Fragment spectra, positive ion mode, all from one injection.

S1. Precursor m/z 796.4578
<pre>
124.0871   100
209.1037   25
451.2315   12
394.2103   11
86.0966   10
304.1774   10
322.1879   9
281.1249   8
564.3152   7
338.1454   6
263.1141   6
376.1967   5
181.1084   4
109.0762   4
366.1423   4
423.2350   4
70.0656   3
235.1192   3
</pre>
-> By mass alone: 124.0871 C6H10N3+, 86.0966 C5H12N+. tR 150 s.

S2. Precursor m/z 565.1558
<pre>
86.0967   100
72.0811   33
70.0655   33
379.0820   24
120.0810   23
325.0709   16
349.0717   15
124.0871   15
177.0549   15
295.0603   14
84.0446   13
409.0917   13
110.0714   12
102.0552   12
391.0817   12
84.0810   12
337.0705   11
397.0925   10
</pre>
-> By mass alone: 124.0871 C6H10N3+, 120.0810 C8H10N+, 110.0714 C5H8N3+, 102.0552 C4H8NO2+, 86.0967 C5H12N+, 84.0810 C5H10N+, 84.0446 C4H6NO+, 72.0811 C4H10N+, 70.0655 C4H8N+. Commonly read as 120.0810 (phenylalanine immonium), 86.0967 (leucine or isoleucine immonium), 70.0655 (proline immonium), though other structures fit. tR 159 s.

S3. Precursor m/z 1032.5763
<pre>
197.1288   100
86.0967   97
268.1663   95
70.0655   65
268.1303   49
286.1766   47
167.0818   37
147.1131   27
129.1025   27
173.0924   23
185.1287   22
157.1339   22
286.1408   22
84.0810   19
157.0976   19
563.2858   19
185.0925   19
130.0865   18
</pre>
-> By mass alone: 173.0924 C7H13N2O3+, 167.0818 C8H11N2O2+, 157.1339 C8H17N2O+, 157.0976 C7H13N2O2+, 147.1131 C6H15N2O2+, 130.0865 C6H12NO2+, 86.0967 C5H12N+, 84.0810 C5H10N+, 70.0655 C4H8N+. Commonly read as 86.0967 (leucine or isoleucine immonium), 84.0810 (lysine or pipecolate immonium), 70.0655 (proline immonium), though other structures fit. tR 158 s.

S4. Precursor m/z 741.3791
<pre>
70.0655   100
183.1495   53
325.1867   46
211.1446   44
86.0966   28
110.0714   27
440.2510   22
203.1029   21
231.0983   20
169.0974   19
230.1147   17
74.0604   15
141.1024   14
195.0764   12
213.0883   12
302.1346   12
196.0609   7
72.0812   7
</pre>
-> C32H53N8O12+; most likely C32H52N8O12 as [M+H]+. No structure assigned. Estimated probability 0.70. tR 146 s.
Fragment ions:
- 70.0655 C4H8N+
- 72.0812 C4H10N+
- 74.0604 C3H8NO+
- 86.0966 C5H12N+
- 110.0714 C5H8N3+
- 141.1024 C7H13N2O+
- 169.0974 C8H13N2O2+
- 183.1495 C10H19N2O+
- 195.0764 C9H11N2O3+
- 196.0609 C9H10NO4+
- 203.1029 C8H15N2O4+
- 211.1446 C11H19N2O2+
- 302.1346 C12H20N3O6+
Ranked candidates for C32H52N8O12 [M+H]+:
- CC(C)CC(NC(=O)C1CCCN1C(=O)C(C)NC(=O)C(CCC(=O)O)NC(=O)C(N)C(C)O)C(=O)NC(CC(N)=O)C(=O)N1CCCC1C(=O)O (in silico) 0.12
- other 0.88

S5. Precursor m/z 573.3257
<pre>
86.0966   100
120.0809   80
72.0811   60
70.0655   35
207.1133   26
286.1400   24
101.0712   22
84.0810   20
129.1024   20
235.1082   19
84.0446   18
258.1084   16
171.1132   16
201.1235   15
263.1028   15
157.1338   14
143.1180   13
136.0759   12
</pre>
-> Formula candidates: C25H45N6O9+ (100% of fragment height). By mass alone: 171.1132 C8H15N2O2+, 157.1338 C8H17N2O+, 143.1180 C7H15N2O+, 136.0759 C8H10NO+, 120.0809 C8H10N+, 101.0712 C4H9N2O+, 86.0966 C5H12N+, 84.0810 C5H10N+, 84.0446 C4H6NO+, 72.0811 C4H10N+, 70.0655 C4H8N+. Commonly read as 120.0809 (phenylalanine immonium), 86.0966 (leucine or isoleucine immonium), 84.0810 (lysine or pipecolate immonium), though other structures fit. tR 158 s.

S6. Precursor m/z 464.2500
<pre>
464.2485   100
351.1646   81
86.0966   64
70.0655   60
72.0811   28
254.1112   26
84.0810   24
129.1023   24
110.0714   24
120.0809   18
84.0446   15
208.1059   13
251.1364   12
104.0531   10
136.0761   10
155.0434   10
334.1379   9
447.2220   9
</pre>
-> Tentative composition C20H35N5NaO6+. Estimated probability 0.58. tR 150 s.
Fragment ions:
- 70.0655 C4H8N+
- 72.0811 C4H10N+
- 84.0446 C4H6NO+
- 84.0810 C5H10N+
- 86.0966 C5H12N+
- 110.0714 C5H8N3+
- 120.0809 C8H10N+
- 136.0761 C8H10NO+
- 155.0434 C4H8N2NaO3+
- 208.1059 C8H15N3NaO2+
- 254.1112 C9H17N3NaO4+
- 334.1379 C14H21N3NaO5+ loss of C6H14N2O
- 351.1646 C14H24N4NaO5+ loss of C6H11NO
- 447.2220 C20H32N4NaO6+ loss of NH3
- 464.2485 precursor

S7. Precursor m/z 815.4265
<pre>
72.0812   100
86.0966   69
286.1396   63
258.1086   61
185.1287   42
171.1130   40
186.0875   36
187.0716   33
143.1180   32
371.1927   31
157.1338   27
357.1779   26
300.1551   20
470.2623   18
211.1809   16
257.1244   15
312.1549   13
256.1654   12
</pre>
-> By mass alone: 171.1130 C8H15N2O2+, 157.1338 C8H17N2O+, 143.1180 C7H15N2O+, 86.0966 C5H12N+, 72.0812 C4H10N+. Commonly read as 86.0966 (leucine or isoleucine immonium), though other structures fit. tR 149 s.

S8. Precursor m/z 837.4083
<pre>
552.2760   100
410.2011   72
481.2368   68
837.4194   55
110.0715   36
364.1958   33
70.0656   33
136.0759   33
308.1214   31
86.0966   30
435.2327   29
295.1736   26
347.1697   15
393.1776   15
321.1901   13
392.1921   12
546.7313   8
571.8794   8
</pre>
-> By mass alone: 136.0759 C8H10NO+, 110.0715 C5H8N3+, 86.0966 C5H12N+, 70.0656 C4H8N+. Commonly read as 136.0759 (tyrosine immonium), 110.0715 (histidine immonium), 86.0966 (leucine or isoleucine immonium), though other structures fit. tR 149 s.

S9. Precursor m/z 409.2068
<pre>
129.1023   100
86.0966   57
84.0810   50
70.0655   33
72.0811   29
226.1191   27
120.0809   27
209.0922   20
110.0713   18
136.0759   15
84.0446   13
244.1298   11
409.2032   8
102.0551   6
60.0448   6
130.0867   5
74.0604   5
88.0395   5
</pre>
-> Formula candidates: C19H29N4O6+ (100% of fragment height). By mass alone: 136.0759 C8H10NO+, 130.0867 C6H12NO2+, 120.0809 C8H10N+, 110.0713 C5H8N3+, 102.0551 C4H8NO2+, 88.0395 C3H6NO2+, 86.0966 C5H12N+, 84.0810 C5H10N+, 84.0446 C4H6NO+, 74.0604 C3H8NO+, 72.0811 C4H10N+, 70.0655 C4H8N+, 60.0448 C2H6NO+. Commonly read as 120.0809 (phenylalanine immonium), 110.0713 (histidine immonium), 86.0966 (leucine or isoleucine immonium), though other structures fit. tR 143 s.

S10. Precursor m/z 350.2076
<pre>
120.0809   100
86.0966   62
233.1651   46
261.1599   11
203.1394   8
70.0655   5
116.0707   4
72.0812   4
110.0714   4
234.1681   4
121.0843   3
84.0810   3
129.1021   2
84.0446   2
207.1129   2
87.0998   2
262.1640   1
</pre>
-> Tentatively Phe-Ile-Ala, CCC(C)C(NC(=O)C(N)Cc1ccccc1)C(=O)NC(C)C(=O)O or a related isomer (C18H27N3O4, [M+H]+). Likely class: Polypeptides. Estimated probability 0.52. tR 144 s.
Fragment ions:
- 70.0655 C4H8N+
- 72.0812 C4H10N+
- 86.0966 C5H12N+
- 116.0707 C5H10NO2+
- 120.0809 C8H10N+
- 203.1394 C9H19N2O3+ loss of C9H9NO
- 233.1651 C14H21N2O+ loss of C4H7NO3
- 261.1599 C15H21N2O2+ loss of C3H7NO2
Ranked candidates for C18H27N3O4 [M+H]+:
- Phe-Ile-Ala, CCC(C)C(NC(=O)C(N)Cc1ccccc1)C(=O)NC(C)C(=O)O 0.07
- Leu-Phe-Ala, CC(C)CC(N)C(=O)NC(Cc1ccccc1)C(=O)NC(C)C(=O)O 0.06
- Ile-Phe-Ala, CCC(C)C(N)C(=O)NC(Cc1ccccc1)C(=O)NC(C)C(=O)O 0.04
- Phe-Ala-Ile, CCC(C)C(NC(=O)C(C)NC(=O)C(N)Cc1ccccc1)C(=O)O 0.03
- other 0.80

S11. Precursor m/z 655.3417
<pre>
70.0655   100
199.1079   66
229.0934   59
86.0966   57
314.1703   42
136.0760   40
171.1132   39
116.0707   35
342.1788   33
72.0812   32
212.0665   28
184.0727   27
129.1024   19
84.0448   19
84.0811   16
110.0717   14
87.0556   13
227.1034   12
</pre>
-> C28H47N8O10+; most likely C28H46N8O10 as [M+H]+. No structure assigned. Likely class: Polypeptides. Estimated probability 0.74. tR 151 s.
Fragment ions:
- 70.0655 C4H8N+
- 72.0812 C4H10N+
- 84.0448 C4H6NO+
- 84.0811 C5H10N+
- 86.0966 C5H12N+
- 87.0556 C3H7N2O+
- 110.0717 C5H8N3+
- 116.0707 C5H10NO2+
- 136.0760 C8H10NO+
- 171.1132 C8H15N2O2+
- 184.0727 C7H10N3O3+
- 199.1079 C9H15N2O3+
- 212.0665 C8H10N3O4+
- 229.0934 C8H13N4O4+

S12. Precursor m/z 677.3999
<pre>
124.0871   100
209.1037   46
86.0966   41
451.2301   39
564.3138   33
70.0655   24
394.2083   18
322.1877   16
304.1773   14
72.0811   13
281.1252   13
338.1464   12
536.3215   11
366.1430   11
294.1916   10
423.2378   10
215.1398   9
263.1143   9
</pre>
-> By mass alone: 124.0871 C6H10N3+, 86.0966 C5H12N+, 72.0811 C4H10N+, 70.0655 C4H8N+. Commonly read as 86.0966 (leucine or isoleucine immonium), 70.0655 (proline immonium), though other structures fit. tR 150 s.

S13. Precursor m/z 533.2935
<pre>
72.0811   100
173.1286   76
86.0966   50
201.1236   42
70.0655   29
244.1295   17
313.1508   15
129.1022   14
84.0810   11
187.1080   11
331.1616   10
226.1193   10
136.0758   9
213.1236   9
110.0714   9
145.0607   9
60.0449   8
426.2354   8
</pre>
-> Tentative composition C22H41N6O9+. Estimated probability 0.56. tR 139 s.
Fragment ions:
- 60.0449 C2H6NO+
- 70.0655 C4H8N+
- 72.0811 C4H10N+
- 84.0810 C5H10N+
- 86.0966 C5H12N+
- 110.0714 C5H8N3+
- 136.0758 C8H10NO+
- 145.0607 C5H9N2O3+
- 173.1286 C8H17N2O2+
- 187.1080 C8H15N2O3+
- 201.1236 C9H17N2O3+
- 213.1236 C10H17N2O3+
- 226.1193 C10H16N3O3+
- 244.1295 C10H18N3O4+
- 331.1616 C13H23N4O6+
- 426.2354 C19H32N5O6+ loss of C3H9NO3

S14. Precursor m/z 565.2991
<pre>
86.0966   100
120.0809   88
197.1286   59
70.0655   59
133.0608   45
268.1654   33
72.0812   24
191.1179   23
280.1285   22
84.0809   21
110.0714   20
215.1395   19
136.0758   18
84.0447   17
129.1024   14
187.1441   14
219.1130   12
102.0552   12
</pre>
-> C26H41N6O8+; most likely C26H40N6O8 as [M+H]+. No structure assigned. Estimated probability 0.87. tR 146 s.
Fragment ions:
- 70.0655 C4H8N+
- 72.0812 C4H10N+
- 84.0447 C4H6NO+
- 84.0809 C5H10N+
- 86.0966 C5H12N+
- 102.0552 C4H8NO2+
- 110.0714 C5H8N3+
- 120.0809 C8H10N+
- 133.0608 C4H9N2O3+
- 136.0758 C8H10NO+
- 187.1441 C9H19N2O2+
- 191.1179 C11H15N2O+
- 197.1286 C10H17N2O2+
- 215.1395 C10H19N2O3+
- 219.1130 C12H15N2O2+
- 268.1654 C13H22N3O3+
Ranked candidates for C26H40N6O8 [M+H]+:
- CC(C)CC(N)C(=O)NC(C(=O)NC(C)C(=O)NC(Cc1ccccc1)C(=O)NC(CC(N)=O)C(=O)O)C(C)O (in silico) 0.17
- other 0.83

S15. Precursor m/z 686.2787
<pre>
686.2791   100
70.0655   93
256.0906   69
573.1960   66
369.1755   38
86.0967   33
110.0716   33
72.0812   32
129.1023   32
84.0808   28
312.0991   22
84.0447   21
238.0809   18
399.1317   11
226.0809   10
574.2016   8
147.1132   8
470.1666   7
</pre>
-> C26H45N7NaO11S+; most likely C26H45N7O11S as [M+Na]+. No structure assigned. This ion alone may not settle the call. Estimated probability 0.84. tR 150 s.
Fragment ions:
- 70.0655 C4H8N+
- 72.0812 C4H10N+
- 84.0447 C4H6NO+
- 84.0808 C5H10N+
- 86.0967 C5H12N+
- 110.0716 C5H8N3+
- 147.1132 C6H15N2O2+
- 686.2791 precursor

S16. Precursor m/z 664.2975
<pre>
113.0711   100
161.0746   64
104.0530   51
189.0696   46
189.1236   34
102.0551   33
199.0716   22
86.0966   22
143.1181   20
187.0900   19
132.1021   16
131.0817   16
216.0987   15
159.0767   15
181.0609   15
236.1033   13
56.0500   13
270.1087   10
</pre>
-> C26H46N7O11S+; most likely C26H45N7O11S as [M+H]+. No structure assigned. Estimated probability 0.89. tR 149 s.
Fragment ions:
- 56.0500 C3H6N+
- 86.0966 C5H12N+
- 102.0551 C4H8NO2+
- 104.0530 C4H10NS+
- 113.0711 C5H9N2O+
- 131.0817 C5H11N2O2+
- 132.1021 C6H14NO2+
- 143.1181 C7H15N2O+
- 159.0767 C6H11N2O3+
- 161.0746 C6H13N2OS+
- 181.0609 C8H9N2O3+
- 187.0900 C8H15N2OS+
- 189.1236 C8H17N2O3+
- 199.0716 C8H11N2O4+
- 236.1033 C11H14N3O3+
- 270.1087 C11H16N3O5+

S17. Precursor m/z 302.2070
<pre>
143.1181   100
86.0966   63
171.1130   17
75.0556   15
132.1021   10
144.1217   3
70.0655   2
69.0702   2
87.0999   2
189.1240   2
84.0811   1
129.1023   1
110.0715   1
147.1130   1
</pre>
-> Tentatively Gly-Leu-Ile, CCC(C)C(NC(=O)C(CC(C)C)NC(=O)CN)C(=O)O or a related isomer (C14H27N3O4, [M+H]+). Estimated probability 0.50. tR 157 s.
Fragment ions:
- 75.0556 C2H7N2O+
- 86.0966 C5H12N+
- 132.1021 C6H14NO2+ loss of C8H14N2O2
- 143.1181 C7H15N2O+ loss of C7H13NO3
- 171.1130 C8H15N2O2+ loss of C6H13NO2
Ranked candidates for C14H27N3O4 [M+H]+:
- Gly-Ile-Ile, CCC(C)C(NC(=O)C(NC(=O)CN)C(C)CC)C(=O)O 0.17
- Gly-Leu-Ile, CCC(C)C(NC(=O)C(CC(C)C)NC(=O)CN)C(=O)O 0.05
- Gly-Ile-Leu, CCC(C)C(NC(=O)CN)C(=O)NC(CC(C)C)C(=O)O 0.04
- other 0.74

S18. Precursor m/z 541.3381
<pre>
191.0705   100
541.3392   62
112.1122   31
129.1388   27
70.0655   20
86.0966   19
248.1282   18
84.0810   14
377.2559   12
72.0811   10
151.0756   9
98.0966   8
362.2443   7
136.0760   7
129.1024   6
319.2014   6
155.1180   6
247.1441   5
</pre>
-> C30H45N4O5+; most likely C30H44N4O5 as [M+H]+. No structure assigned. Estimated probability 0.88. tR 151 s.
Fragment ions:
- 70.0655 C4H8N+
- 72.0811 C4H10N+
- 84.0810 C5H10N+
- 86.0966 C5H12N+
- 98.0966 C6H12N+
- 112.1122 C7H14N+
- 129.1388 C7H17N2+
- 136.0760 C8H10NO+
- 151.0756 C9H11O2+
- 155.1180 C8H15N2O+
- 191.0705 C11H11O3+
- 247.1441 C14H19N2O2+
- 248.1282 C14H18NO3+
- 319.2014 C18H27N2O3+
- 362.2443 C20H32N3O3+ loss of C10H13NO2
- 377.2559 C20H33N4O3+ loss of C10H12O2
- 541.3392 precursor

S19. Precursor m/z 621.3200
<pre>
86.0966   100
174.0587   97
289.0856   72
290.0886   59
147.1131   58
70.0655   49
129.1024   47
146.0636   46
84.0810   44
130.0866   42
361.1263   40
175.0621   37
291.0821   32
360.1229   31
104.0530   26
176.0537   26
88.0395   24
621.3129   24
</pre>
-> C27H46N6NaO9+; most likely C27H46N6O9 as [M+Na]+. No structure assigned. This ion alone may not settle the call. Estimated probability 0.71. tR 159 s.
Fragment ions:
- 70.0655 C4H8N+
- 84.0810 C5H10N+
- 86.0966 C5H12N+
- 88.0395 C3H6NO2+
- 130.0866 C6H12NO2+
- 147.1131 C6H15N2O2+
- 289.0856 C19H13O3+

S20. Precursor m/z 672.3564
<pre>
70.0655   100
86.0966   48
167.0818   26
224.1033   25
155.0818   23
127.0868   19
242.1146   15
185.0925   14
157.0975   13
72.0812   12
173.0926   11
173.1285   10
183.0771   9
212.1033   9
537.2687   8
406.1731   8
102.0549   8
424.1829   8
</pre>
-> By mass alone: 173.0926 C7H13N2O3+, 167.0818 C8H11N2O2+, 157.0975 C7H13N2O2+, 155.0818 C7H11N2O2+, 127.0868 C6H11N2O+, 102.0549 C4H8NO2+, 86.0966 C5H12N+, 72.0812 C4H10N+, 70.0655 C4H8N+. Commonly read as 86.0966 (leucine or isoleucine immonium), 70.0655 (proline immonium), though other structures fit. tR 159 s.

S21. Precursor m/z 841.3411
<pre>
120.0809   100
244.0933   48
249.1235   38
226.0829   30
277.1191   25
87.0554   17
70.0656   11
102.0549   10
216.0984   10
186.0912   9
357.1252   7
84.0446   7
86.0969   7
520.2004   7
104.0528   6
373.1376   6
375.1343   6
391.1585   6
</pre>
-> By mass alone: 120.0809 C8H10N+, 102.0549 C4H8NO2+, 87.0554 C3H7N2O+, 86.0969 C5H12N+, 84.0446 C4H6NO+, 70.0656 C4H8N+. Commonly read as 120.0809 (phenylalanine immonium), though other structures fit. tR 142 s.

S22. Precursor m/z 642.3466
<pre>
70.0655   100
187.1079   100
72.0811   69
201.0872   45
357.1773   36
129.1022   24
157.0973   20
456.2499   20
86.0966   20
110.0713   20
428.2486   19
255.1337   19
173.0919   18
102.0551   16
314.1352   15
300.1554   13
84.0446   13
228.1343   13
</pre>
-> Tentative composition C32H52NO12+. The call may need more than this one scan. tR 142 s.

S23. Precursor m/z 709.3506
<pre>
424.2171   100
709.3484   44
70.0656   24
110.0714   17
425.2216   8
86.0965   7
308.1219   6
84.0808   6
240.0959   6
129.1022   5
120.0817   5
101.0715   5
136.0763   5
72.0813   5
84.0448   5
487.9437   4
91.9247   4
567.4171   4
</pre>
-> By mass alone: 120.0817 C8H10N+, 110.0714 C5H8N3+, 101.0715 C4H9N2O+, 86.0965 C5H12N+, 84.0808 C5H10N+, 70.0656 C4H8N+. Commonly read as 110.0714 (histidine immonium), 70.0656 (proline immonium), though other structures fit. tR 140 s.

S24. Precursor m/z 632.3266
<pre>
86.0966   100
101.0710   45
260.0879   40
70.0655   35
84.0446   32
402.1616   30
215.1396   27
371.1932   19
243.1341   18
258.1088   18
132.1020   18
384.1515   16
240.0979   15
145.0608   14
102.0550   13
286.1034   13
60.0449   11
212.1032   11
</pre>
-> C26H46N7O11+; most likely C26H45N7O11 as [M+H]+. No structure assigned. Estimated probability 0.75. tR 142 s.
Fragment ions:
- 60.0449 C2H6NO+
- 70.0655 C4H8N+
- 84.0446 C4H6NO+
- 86.0966 C5H12N+
- 101.0710 C4H9N2O+
- 102.0550 C4H8NO2+
- 132.1020 C6H14NO2+
- 145.0608 C5H9N2O3+
- 212.1032 C9H14N3O3+
- 215.1396 C10H19N2O3+
- 240.0979 C10H14N3O4+
- 243.1341 C11H19N2O4+
- 258.1088 C10H16N3O5+
- 260.0879 C9H14N3O6+
- 286.1034 C11H16N3O6+
- 402.1616 C15H24N5O8+

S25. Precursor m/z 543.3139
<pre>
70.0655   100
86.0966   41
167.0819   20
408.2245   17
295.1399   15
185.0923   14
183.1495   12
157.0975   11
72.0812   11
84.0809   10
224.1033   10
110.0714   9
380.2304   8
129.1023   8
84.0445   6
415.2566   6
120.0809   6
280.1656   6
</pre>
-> C24H43N6O8+; most likely C24H42N6O8 as [M+H]+. No structure assigned. A better scan would help confirm this. Estimated probability 0.85. tR 156 s.
Fragment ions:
- 70.0655 C4H8N+
- 72.0812 C4H10N+
- 84.0445 C4H6NO+
- 84.0809 C5H10N+
- 86.0966 C5H12N+
- 110.0714 C5H8N3+
- 120.0809 C8H10N+
- 157.0975 C7H13N2O2+
- 167.0819 C8H11N2O2+
- 183.1495 C10H19N2O+
- 185.0923 C8H13N2O3+
- 224.1033 C10H14N3O3+
- 280.1656 C14H22N3O3+
- 380.2304 C18H30N5O4+ loss of C6H13NO4
- 408.2245 C19H30N5O5+ loss of C5H13NO3
- 415.2566 C19H35N4O6+ loss of C5H8N2O2

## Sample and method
Organism or sample type: Mus musculus
Instrument: Q Exactive
Extract: methanol-water (1:1)
Material: colon
Method: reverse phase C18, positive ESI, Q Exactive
Data set: ABX 3D Mouse Plates 1-16
